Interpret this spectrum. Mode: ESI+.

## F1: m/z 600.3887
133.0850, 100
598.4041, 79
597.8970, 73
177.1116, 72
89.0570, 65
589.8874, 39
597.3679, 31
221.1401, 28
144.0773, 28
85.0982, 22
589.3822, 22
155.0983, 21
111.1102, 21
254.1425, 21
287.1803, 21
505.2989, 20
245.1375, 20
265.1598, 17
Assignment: Formula: undetermined. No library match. RT = 6.0 min
